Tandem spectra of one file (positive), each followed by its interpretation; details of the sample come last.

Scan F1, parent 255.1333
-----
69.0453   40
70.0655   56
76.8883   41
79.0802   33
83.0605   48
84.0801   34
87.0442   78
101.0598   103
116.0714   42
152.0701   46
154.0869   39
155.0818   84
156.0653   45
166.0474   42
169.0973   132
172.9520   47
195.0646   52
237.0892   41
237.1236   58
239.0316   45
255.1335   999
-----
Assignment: Ion formula C12H19N2O4+; adduct and structure open. This scan alone may not settle the call. Confidence 0.94. RT = 27 s.
Peaks: 69.0453 C3H5N2+ (loss of C9H14O4); 70.0655 C4H8N+ (loss of C8H11NO4); 83.0605 C4H7N2+ (loss of C8H12O4); 84.0801 C5H10N+ (loss of C7H9NO4); 87.0442 C4H7O2+ (loss of C8H12N2O2); 101.0598 C5H9O2+ (loss of C7H10N2O2); 116.0714 C5H10NO2+ (loss of C7H9NO2); 152.0701 C8H10NO2+ (loss of C4H9NO2); 154.0869 C8H12NO2+ (loss of C4H7NO2); 155.0818 C7H11N2O2+ (loss of C5H8O2); 156.0653 C7H10NO3+ (loss of C5H9NO); 169.0973 C8H13N2O2+ (loss of C4H6O2); 195.0646 C10H11O4+ (loss of C2H8N2); 237.1236 C12H17N2O3+ (loss of H2O); 255.1335 precursor

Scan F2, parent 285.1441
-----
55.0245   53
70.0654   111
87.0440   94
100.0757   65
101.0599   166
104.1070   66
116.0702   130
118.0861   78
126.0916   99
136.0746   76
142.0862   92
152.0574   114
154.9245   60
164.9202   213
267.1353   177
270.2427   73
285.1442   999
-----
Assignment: Ion formula probably C13H21N2O5+. Likely class: Carboxylic acids and derivatives. This scan alone may not settle the call. Confidence 0.79. RT = 27 s.
Peaks: 70.0654 C4H8N+; 87.0440 C4H7O2+ (loss of C9H14N2O3); 100.0757 C5H10NO+ (loss of C8H11NO4); 101.0599 C5H9O2+ (loss of C8H12N2O3); 104.1070 C5H14NO+ (loss of C8H7NO4); 116.0702 C5H10NO2+ (loss of C8H11NO3); 118.0861 C5H12NO2+ (loss of C8H9NO3); 126.0916 C7H12NO+ (loss of C6H9NO4); 142.0862 C7H12NO2+ (loss of C6H9NO3); 152.0574 C7H8N2O2+•; 285.1442 precursor

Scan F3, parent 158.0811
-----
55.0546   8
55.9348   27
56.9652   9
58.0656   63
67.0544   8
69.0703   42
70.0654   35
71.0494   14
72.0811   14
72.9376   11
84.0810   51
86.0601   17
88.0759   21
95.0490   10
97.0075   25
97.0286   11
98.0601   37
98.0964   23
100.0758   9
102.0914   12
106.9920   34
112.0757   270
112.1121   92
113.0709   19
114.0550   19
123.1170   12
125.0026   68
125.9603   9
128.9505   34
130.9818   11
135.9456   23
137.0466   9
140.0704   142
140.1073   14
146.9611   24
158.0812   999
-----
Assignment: Likely formula C7H11NO3 ([M+H]+, ion C7H12NO3+). Confidence 0.82. RT = 27 s.
Peaks: 58.0656 C3H8N+ (loss of C4H4O3); 69.0703 C5H9+ (loss of C2H3NO3); 70.0654 C4H8N+ (loss of C3H4O3); 71.0494 C4H7O+ (loss of C3H5NO2); 72.0811 C4H10N+ (loss of C3H2O3); 84.0810 C5H10N+ (loss of C2H2O3); 86.0601 C4H8NO+ (loss of C3H4O2); 88.0759 C4H10NO+ (loss of C3H2O2); 97.0286 C5H5O2+ (loss of C2H7NO); 98.0601 C5H8NO+ (loss of C2H4O2); 102.0914 C5H12NO+ (loss of C2O2); 112.0757 C6H10NO+ (loss of CH2O2); 114.0550 C5H8NO2+ (loss of C2H4O); 140.0704 C7H10NO2+ (loss of H2O); 158.0812 precursor

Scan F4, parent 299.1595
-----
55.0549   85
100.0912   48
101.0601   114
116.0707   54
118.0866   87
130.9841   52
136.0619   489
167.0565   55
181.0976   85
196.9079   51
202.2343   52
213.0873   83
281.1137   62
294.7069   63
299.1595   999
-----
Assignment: Ion formula C14H23N2O5+; adduct and structure open. This scan alone may not settle the call. RT = 27 s

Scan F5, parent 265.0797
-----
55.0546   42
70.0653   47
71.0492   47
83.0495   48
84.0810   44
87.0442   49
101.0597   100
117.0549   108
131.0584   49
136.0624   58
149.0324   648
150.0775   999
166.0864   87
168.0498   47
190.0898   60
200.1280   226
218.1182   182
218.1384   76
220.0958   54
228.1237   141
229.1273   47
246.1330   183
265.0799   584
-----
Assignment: Ion formula C10H14N2NaO5+; adduct and structure open. RT = 29 s

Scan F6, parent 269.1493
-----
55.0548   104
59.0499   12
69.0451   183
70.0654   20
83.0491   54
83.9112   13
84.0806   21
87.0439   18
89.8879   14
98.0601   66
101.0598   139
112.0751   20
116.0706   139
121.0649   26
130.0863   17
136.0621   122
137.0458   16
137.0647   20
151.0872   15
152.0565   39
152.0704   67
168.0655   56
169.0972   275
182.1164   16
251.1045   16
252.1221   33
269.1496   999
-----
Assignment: Ion formula probably C13H21N2O4+. This scan alone may not settle the call. Confidence 0.79. RT = 29 s.
Peaks: 55.0548 C4H7+; 59.0499 C3H7O+; 69.0451 C3H5N2+; 70.0654 C4H8N+ (loss of C9H13NO4); 83.0491 C5H7O+ (loss of C8H14N2O3); 84.0806 C5H10N+ (loss of C8H11NO4); 87.0439 C4H7O2+ (loss of C9H14N2O2); 98.0601 C5H8NO+ (loss of C8H13NO3); 101.0598 C5H9O2+ (loss of C8H12N2O2); 112.0751 C6H10NO+ (loss of C7H11NO3); 116.0706 C5H10NO2+ (loss of C8H11NO2); 121.0649 C8H9O+ (loss of C5H12N2O3); 130.0863 C6H12NO2+ (loss of C7H9NO2); 151.0872 C8H11N2O+ (loss of C5H10O3); 152.0704 C8H10NO2+ (loss of C5H11NO2); 168.0655 C8H10NO3+ (loss of C5H11NO); 169.0972 C8H13N2O2+ (loss of C5H8O2); 269.1496 precursor

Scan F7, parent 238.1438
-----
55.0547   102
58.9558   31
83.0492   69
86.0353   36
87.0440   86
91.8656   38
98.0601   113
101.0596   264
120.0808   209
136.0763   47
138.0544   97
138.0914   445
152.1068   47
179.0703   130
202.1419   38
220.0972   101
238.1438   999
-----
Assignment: Likely formula C13H19NO3 ([M+H]+, ion C13H20NO3+). Confidence 0.71. RT = 30 s.
Peaks: 55.0547 C4H7+ (loss of C9H13NO3); 83.0492 C5H7O+ (loss of C8H13NO2); 87.0440 C4H7O2+ (loss of C9H13NO); 98.0601 C5H8NO+ (loss of C8H12O2); 101.0596 C5H9O2+ (loss of C8H11NO); 120.0808 C8H10N+ (loss of C5H10O3); 136.0763 C8H10NO+ (loss of C5H10O2); 138.0544 C7H8NO2+ (loss of C6H12O); 138.0914 C8H12NO+ (loss of C5H8O2); 152.1068 C9H14NO+ (loss of C4H6O2); 179.0703 C10H11O3+ (loss of C3H9N); 238.1438 precursor
Structure candidates for C13H19NO3 [M+H]+, most likely first: 7-Angelylretronecine, CC=C(C)C(=O)OC1CCN2CC=C(CO)C12 (0.38); CC=C(C)C(=O)OCC1=CCN2CCC(O)C12 (0.07); CC=C(C)C(=O)OCC1=CCN2CC(O)CC12 (0.06); CC=C(C)C(=O)OC1CC2C(CO)=CCN2C1 (0.05); not listed (0.44)

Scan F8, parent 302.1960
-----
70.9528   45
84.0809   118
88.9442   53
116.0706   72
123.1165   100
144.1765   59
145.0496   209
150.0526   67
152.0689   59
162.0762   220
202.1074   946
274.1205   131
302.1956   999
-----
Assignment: Likely CC1(C)CC(O)CC(C)(C)N1CCOC(=O)CCC(=O)O (C15H27NO5, [M+H]+). Confidence 0.71. RT = 30 s.
Peaks: 84.0809 C5H10N+ tetrahydropyridinium (piperidine type); 116.0706 C5H10NO2+ (loss of C10H18O3); 123.1165 C9H15+ (loss of C6H13NO5); 145.0496 C6H9O4+ (*CCOC(=O)CCC(=O)O); 162.0762 C6H12NO4+ (loss of C9H16O); 202.1074 C9H16NO4+ (loss of C6H12O); 302.1956 precursor
Structure candidates for C15H27NO5 [M+H]+, most likely first: CC1(C)CC(O)CC(C)(C)N1CCOC(=O)CCC(=O)O (0.71); not listed (0.29)

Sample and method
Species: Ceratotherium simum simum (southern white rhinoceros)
Instrument: Q Exactive
Run details: latitude and longitude as deposited: 32.88 N, 117.23 W; material: feces; extract: methanol-water (1:1); setting: zoo; sex: female; health: healthy; method: C18 reverse phase, positive ESI, Q Exactive
Study: SD Zoo - Rhino fecal samples 2019
Accession: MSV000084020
